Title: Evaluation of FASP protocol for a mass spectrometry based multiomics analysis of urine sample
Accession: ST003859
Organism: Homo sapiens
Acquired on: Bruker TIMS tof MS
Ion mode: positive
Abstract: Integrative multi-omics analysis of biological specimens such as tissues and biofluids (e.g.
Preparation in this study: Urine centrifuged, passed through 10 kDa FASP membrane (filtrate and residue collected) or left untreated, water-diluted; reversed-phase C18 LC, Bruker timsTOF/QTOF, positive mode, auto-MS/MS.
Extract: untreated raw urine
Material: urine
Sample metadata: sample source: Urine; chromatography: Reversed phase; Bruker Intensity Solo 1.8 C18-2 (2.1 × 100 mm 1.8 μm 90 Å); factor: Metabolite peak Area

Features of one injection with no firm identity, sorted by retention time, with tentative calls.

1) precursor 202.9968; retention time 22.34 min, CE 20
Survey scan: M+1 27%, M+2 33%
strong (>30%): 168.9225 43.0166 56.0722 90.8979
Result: Reads as inorganic or metal-containing ion. A better scan would help confirm this. (p = 0.78)

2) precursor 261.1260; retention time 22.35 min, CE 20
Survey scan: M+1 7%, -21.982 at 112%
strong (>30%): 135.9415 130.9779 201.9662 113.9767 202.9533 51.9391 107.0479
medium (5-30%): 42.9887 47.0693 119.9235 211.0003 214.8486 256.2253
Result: Ion formula C10H22NaO6+; adduct and structure open. Another ion of the same compound would help confirm this. Much of the strong signal is not assigned to this ion.

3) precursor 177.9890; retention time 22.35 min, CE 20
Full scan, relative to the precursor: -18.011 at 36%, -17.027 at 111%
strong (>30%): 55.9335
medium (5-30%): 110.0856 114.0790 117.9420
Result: Reads as inorganic or metal-containing ion. (p = 0.65)

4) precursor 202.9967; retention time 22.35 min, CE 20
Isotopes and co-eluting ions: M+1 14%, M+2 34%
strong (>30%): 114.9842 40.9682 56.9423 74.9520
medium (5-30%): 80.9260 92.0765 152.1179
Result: Reads as inorganic or metal-containing ion. (p = 0.65)

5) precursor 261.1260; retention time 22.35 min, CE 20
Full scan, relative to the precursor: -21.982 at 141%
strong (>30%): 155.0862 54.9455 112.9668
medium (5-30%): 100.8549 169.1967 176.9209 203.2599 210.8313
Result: Ion formula C10H22NaO6+; adduct and structure open. Another ion of the same compound would help confirm this. Much of the strong signal is not assigned to this ion.

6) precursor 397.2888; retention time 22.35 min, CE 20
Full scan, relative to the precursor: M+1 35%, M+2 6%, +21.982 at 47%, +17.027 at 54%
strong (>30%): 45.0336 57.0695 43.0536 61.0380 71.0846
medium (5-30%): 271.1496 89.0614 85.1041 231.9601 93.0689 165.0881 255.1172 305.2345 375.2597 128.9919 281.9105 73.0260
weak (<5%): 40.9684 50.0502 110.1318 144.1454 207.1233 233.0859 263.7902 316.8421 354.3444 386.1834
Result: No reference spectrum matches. No formula scored well. Fragments with one fitting formula: 71.0846 C5H11+, 57.0695 C4H9+, 45.0336 C2H5O+, 43.0536 C3H7+.

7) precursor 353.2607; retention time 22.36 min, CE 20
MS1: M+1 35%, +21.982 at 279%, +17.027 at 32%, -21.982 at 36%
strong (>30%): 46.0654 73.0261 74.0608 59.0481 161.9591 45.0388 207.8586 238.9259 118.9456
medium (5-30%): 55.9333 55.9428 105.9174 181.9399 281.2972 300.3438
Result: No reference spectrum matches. No formula scored well. Fragments with one fitting formula: 74.0608 C3H8NO+, 59.0481 C3H7O+, 46.0654 C2H8N+.

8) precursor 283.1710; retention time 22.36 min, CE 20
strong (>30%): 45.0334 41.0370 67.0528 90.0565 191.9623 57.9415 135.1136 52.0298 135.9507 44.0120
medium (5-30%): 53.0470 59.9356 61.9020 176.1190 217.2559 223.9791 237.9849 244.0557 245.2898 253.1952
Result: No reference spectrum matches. No formula scored well. Fragments with one fitting formula: 45.0334 C2H5O+, 41.0370 C3H5+. The spectrum may be mixed.

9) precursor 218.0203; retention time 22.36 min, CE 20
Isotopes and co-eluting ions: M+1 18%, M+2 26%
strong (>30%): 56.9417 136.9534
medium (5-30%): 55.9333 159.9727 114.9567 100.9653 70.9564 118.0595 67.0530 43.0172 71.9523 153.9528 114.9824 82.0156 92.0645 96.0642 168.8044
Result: Reads as inorganic or metal-containing ion. (p = 0.65)

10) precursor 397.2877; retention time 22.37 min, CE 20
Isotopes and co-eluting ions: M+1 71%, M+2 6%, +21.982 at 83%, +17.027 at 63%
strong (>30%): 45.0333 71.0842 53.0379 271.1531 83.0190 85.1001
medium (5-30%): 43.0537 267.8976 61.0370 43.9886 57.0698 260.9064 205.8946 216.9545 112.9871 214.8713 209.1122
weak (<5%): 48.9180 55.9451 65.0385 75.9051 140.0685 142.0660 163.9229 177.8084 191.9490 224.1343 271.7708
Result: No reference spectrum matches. No formula scored well. Fragments with one fitting formula: 85.1001 C6H13+, 71.0842 C5H11+, 57.0698 C4H9+, 45.0333 C2H5O+, 43.0537 C3H7+.

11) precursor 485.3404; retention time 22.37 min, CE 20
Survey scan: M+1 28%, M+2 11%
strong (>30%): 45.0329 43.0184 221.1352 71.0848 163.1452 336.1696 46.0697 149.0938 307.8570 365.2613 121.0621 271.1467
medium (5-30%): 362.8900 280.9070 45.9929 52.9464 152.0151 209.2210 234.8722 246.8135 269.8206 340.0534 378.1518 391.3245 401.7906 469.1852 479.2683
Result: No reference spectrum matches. No formula scored well. Fragments with one fitting formula: 71.0848 C5H11+, 45.0329 C2H5O+, 43.0184 C2H3O+.

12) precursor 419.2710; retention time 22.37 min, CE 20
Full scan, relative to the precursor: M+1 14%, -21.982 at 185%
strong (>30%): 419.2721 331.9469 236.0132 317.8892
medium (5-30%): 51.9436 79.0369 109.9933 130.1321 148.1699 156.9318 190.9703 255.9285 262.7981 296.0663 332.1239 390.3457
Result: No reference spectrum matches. No formula scored well. Fragments with one fitting formula: 130.1321 C6H16N3+, 79.0369 C2H7O3+.

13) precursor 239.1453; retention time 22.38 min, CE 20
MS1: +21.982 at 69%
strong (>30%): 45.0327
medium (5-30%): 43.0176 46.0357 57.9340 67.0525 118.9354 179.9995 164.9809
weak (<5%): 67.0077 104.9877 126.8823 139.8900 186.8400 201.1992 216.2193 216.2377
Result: Likely formula C10H22O6 ([M+H]+, ion C10H23O6+). Class: Organooxygen compounds. A better scan would help confirm this. (p = 0.90).
Candidates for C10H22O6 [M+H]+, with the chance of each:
- pentaethylene glycol, OCCOCCOCCOCCOCCO (0.26)
- none of these (0.74)
Peaks:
- 67.0525 C5H7+
- 45.0327 C2H5O+
- 43.0176 C2H3O+

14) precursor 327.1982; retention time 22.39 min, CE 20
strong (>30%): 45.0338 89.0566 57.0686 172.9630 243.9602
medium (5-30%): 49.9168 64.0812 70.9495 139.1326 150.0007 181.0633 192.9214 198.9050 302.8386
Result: [M+H]+ of C14H30O8; best candidate, uncertain: heptaethylene glycol, OCCOCCOCCOCCOCCOCCOCCO. The call may need more than this one scan. (p = 0.61).
Candidates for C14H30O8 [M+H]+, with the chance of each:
- heptaethylene glycol, OCCOCCOCCOCCOCCOCCOCCO (0.61)
- none of these (0.39)
Peaks:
- 57.0686 C4H9+
- 45.0338 C2H5O+

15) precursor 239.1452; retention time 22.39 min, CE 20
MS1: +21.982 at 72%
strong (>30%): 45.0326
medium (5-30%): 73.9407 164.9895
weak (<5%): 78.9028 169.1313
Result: [M+H]+ of C10H22O6; best candidate, uncertain: pentaethylene glycol, OCCOCCOCCOCCOCCO. A better scan would help confirm this. (p = 0.59).
Candidates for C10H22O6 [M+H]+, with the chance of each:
- pentaethylene glycol, OCCOCCOCCOCCOCCO (0.59)
- none of these (0.41)
Peaks:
- 45.0326 C2H5O+
